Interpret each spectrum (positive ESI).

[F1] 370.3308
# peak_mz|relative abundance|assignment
324.327|6|
313.304|4|
239.231|10|
200.152|6|
139.141|4|
133.106|11|
132.101|100|C6H14NO2+
87.099|6|
86.096|92|C5H12N+
85.101|7|C6H13+
Assignment: The ion is C22H44NO3+. This scan alone may not settle the call. Confidence 0.98. tR 7.5 min.

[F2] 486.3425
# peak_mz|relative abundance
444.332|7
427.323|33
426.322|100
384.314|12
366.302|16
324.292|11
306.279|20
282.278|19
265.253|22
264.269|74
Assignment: The ion is C26H48NO7+. This scan alone may not settle the call. tR 7.5 min.

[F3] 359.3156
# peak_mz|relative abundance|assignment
323.296|41|
281.283|59|C19H37O+
263.274|28|
125.134|37|
123.116|38|C9H15+
109.101|36|C8H13+
97.100|67|C7H13+
95.084|86|
83.085|38|C6H11+
81.069|100|C6H9+
Assignment: The ion is C21H43O4+. This scan alone may not settle the call. Confidence 0.97. tR 7.6 min.

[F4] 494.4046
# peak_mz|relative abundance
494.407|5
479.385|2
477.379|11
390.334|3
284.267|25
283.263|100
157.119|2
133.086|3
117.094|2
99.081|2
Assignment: The ion is C26H56NO7+. Much of the strong signal is not assigned to this ion. tR 7.6 min.

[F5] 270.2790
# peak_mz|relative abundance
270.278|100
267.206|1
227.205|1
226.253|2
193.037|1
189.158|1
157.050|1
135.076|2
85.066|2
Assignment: Tentative composition C17H36NO+. tR 7.6 min.

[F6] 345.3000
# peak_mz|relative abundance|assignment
327.203|6|
284.261|17|
283.261|100|C18H35O2+
267.189|6|
239.239|18|
133.098|4|
127.117|8|
123.119|9|
109.099|6|
93.065|7|
Assignment: [M+H]+ of C20H40O4; a weak lead is 2-(2-hydroxyethoxy)ethyl hexadecanoate, CCCCCCCCCCCCCCCC(=O)OCCOCCO or something close to it. This scan alone may not settle the call. Confidence 0.62. tR 7.7 min.
Structure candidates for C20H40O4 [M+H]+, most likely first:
2-(2-hydroxyethoxy)ethyl hexadecanoate, CCCCCCCCCCCCCCCC(=O)OCCOCCO: 0.62
something else: 0.38

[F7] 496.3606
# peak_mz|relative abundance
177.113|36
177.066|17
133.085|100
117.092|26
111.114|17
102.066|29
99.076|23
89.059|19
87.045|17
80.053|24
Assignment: Tentative composition C26H51NNaO6+. tR 7.7 min.

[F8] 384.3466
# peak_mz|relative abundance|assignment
339.351|21|
338.341|100|C22H44NO+
321.314|22|C22H41O+
242.303|5|
184.162|7|
149.129|6|
111.122|6|
97.102|6|
93.040|6|
83.086|12|C6H11+
Assignment: C23H46NO3+; most likely C23H45NO3 as [M+H]+. No structure assigned. Confidence 0.81. tR 7.7 min.

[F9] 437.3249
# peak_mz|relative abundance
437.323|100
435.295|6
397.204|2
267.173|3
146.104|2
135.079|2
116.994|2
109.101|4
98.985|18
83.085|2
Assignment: By mass alone: 109.101 C8H13+, 83.085 C6H11+. No confident formula. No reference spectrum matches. tR 7.7 min.

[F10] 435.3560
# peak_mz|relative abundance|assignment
275.178|8|
267.174|9|
185.075|6|
159.117|6|C12H15+
155.013|6|
141.132|6|
119.016|6|
116.995|16|
99.117|7|C7H15+
98.983|100|
Assignment: [M+Na]+ of C24H48N2O3; a weak lead is 2-amino-6-(octadecanoylamino)hexanoic acid, CCCCCCCCCCCCCCCCCC(=O)NCCCCC(N)C(=O)O or something close to it. This scan alone may not settle the call. Confidence 0.64. tR 7.8 min.
Structure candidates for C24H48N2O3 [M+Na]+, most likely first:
2-amino-6-(octadecanoylamino)hexanoic acid, CCCCCCCCCCCCCCCCCC(=O)NCCCCC(N)C(=O)O: 0.64
something else: 0.36

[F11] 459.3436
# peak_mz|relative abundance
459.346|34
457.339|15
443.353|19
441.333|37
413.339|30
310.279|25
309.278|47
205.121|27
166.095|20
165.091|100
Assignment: Precursor loses H2O to 441.333. No confident formula. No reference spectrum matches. tR 7.8 min.

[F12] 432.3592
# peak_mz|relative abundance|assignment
432.359|12|precursor
415.353|17|
414.347|100|C26H44N3O+
205.126|4|
191.104|11|C10H13N3O+•
152.080|12|
151.075|44|C9H11O2+
150.063|7|
116.992|4|
98.984|19|
Assignment: Tentative composition C26H46N3O2+. This scan alone may not settle the call. Confidence 0.78. tR 7.8 min.

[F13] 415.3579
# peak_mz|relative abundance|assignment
415.353|36|precursor
205.117|12|
192.107|13|
191.107|32|C12H15O2+
177.088|19|
152.084|12|
151.075|100|C9H11O2+
150.955|8|
127.073|8|
97.100|17|
Assignment: Tentative composition C28H47O2+. Confidence 0.61. tR 7.8 min.
Structure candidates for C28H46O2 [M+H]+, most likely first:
CC(C)=CCCC(C)CCCC(C)CCCC1(C)CCc2cc(O)c(C)c(C)c2O1: 0.09
CC(=CCCC1(C)CCc2cc(O)c(C)c(C)c2O1)CCCC(C)CCCC(C)C: 0.07
CC(=CCC1=C(C)C(=O)C=C(C)C1=O)CCCC(C)CCCC(C)CCCC(C)C: 0.06
dehydro-gamma-tocopherol, Cc1c(O)cc2c(c1C)OC(C)(CCCC(C)CCCC(C)CCCC(C)C)C=C2: 0.06
CC(=CCCC1(C)CCc2c(C)c(O)cc(C)c2O1)CCCC(C)CCCC(C)C: 0.06
something else: 0.66

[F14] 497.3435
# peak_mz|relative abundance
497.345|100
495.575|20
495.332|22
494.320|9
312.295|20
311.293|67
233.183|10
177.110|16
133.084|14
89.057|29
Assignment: Tentative composition C26H50NaO7+. This ion alone may not settle the call. tR 7.9 min.

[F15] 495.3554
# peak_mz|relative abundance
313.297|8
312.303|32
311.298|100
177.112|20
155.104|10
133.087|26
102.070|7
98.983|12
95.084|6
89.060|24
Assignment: Tentative composition C24H52N2O6P+. This scan alone may not settle the call. tR 7.9 min.

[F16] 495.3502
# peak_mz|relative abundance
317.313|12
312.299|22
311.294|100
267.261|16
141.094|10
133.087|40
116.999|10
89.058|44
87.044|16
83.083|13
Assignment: By mass alone: 87.044 C4H7O2+. No confident formula. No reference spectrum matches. tR 7.9 min.

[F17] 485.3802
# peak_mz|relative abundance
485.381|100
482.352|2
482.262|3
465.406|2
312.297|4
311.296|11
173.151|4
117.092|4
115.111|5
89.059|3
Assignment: Tentative composition C26H54NaO6+. This ion alone may not settle the call. tR 7.9 min.

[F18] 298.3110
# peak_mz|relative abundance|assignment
298.309|99|precursor
258.267|3|
257.268|21|
257.081|4|
256.263|100|C16H34NO+
238.251|3|
116.110|3|
84.084|4|
83.085|5|C6H11+
81.069|3|
Assignment: C19H40NO+; most likely C19H39NO as [M+H]+. No structure assigned. This scan alone may not settle the call. Confidence 0.79. tR 7.9 min.

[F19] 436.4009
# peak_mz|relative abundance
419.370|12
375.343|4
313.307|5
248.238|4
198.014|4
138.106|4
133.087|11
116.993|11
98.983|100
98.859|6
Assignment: Tentative composition C24H54NO5+. This scan alone may not settle the call. Much of the strong signal is not assigned to this ion. tR 7.9 min.

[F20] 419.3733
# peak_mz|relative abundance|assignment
419.374|100|precursor
404.251|7|
196.129|9|
195.123|95|C8H19O5+
169.192|9|
155.180|7|
133.084|18|
107.069|27|C4H11O3+
89.059|79|
87.043|12|C4H7O2+
Assignment: C24H51O5+; most likely C24H50O5 as [M+H]+. No structure assigned. Confidence 0.83. tR 8.0 min.
Structure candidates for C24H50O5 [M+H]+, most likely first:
2-[2-[2-(2-hexadecoxyethoxy)ethoxy]ethoxy]ethanol, CCCCCCCCCCCCCCCCOCCOCCOCCOCCO: 0.20
2-[2-[2-(2-hexadecan-6-yloxyethoxy)ethoxy]ethoxy]ethanol, CCCCCCCCCCC(CCCCC)OCCOCCOCCOCCO: 0.08
2-[2-[2-(2-hexadecan-5-yloxyethoxy)ethoxy]ethoxy]ethanol, CCCCCCCCCCCC(CCCC)OCCOCCOCCOCCO: 0.05
1-[2-[2-(2-hydroxyethoxy)ethoxy]ethoxy]octadecan-2-ol, CCCCCCCCCCCCCCCCC(O)COCCOCCOCCO: 0.04
2-[2-[2-(2-hexadecan-4-yloxyethoxy)ethoxy]ethoxy]ethanol, CCCCCCCCCCCCC(CCC)OCCOCCOCCOCCO: 0.03
something else: 0.60

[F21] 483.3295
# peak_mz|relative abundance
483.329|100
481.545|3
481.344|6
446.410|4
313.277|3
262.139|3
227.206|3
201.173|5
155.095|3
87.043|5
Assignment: Tentative composition C25H48NaO7+. This ion alone may not settle the call. tR 8.0 min.

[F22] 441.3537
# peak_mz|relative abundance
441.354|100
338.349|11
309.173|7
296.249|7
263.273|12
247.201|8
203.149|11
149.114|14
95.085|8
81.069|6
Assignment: Tentative composition C24H50NaO5+. This ion alone may not settle the call. tR 8.0 min.

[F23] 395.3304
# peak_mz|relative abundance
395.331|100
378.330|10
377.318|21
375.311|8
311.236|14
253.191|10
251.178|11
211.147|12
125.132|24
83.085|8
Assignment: Precursor loses H2O to 377.318. By mass alone: 125.132 C9H17+, 83.085 C6H11+. No confident formula. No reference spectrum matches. tR 8.0 min.

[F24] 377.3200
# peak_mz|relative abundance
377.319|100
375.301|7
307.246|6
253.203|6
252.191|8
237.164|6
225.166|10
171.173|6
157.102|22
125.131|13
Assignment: Tentative composition C28H41+. This scan alone may not settle the call. tR 8.0 min.

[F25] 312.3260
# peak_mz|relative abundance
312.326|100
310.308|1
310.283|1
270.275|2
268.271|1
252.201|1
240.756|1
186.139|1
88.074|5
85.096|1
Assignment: Tentative composition C20H42NO+. tR 8.0 min.

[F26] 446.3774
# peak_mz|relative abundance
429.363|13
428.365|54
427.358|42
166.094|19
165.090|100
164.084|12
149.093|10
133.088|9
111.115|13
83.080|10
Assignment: Precursor loses H2O to 428.365. No confident formula. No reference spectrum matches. tR 8.1 min.

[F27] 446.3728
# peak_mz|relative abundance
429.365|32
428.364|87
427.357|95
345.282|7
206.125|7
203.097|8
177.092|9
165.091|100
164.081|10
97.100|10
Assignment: Tentative composition C27H48N3O2+. This scan alone may not settle the call. tR 8.1 min.

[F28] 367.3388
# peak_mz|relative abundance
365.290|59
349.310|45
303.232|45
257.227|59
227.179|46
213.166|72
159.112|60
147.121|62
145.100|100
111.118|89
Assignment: By mass alone: 159.112 C7H15N2O2+, 145.100 C11H13+. No confident formula. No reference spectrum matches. tR 8.1 min.

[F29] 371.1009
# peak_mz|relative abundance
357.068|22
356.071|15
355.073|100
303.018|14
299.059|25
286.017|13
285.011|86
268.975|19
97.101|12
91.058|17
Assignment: Likely siloxane background ion. Confidence 0.95. tR 8.1 min.

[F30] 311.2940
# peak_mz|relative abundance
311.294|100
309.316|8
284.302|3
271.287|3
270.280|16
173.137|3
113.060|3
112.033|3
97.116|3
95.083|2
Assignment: Tentative composition C20H39O2+. This scan alone may not settle the call. tR 8.1 min.

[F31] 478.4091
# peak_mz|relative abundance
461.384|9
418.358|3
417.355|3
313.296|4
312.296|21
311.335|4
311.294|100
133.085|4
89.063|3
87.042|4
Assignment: The ion is C26H56NO6+. Much of the strong signal is not assigned to this ion. tR 8.2 min.

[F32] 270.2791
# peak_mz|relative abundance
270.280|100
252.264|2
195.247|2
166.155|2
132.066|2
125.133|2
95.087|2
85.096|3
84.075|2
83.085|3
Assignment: The ion is C17H36NO+. tR 8.2 min.

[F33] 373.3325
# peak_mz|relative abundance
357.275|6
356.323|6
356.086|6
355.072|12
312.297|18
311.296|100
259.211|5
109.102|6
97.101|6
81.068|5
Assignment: Tentative composition C22H45O4+. This scan alone may not settle the call. tR 8.2 min.

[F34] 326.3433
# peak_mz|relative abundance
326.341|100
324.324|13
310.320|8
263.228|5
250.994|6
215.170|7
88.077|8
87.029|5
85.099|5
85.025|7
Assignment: Tentative composition C21H44NO+. This scan alone may not settle the call. tR 8.3 min.

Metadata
Organism or sample type: Homo sapiens
Instrument: maXis impact HD
Extract: 90% ethanol-water
Material: stool (fecal swab)
Method: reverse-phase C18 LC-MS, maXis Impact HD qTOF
Project: American Gut Phase 1 - Metabolomics
Accession: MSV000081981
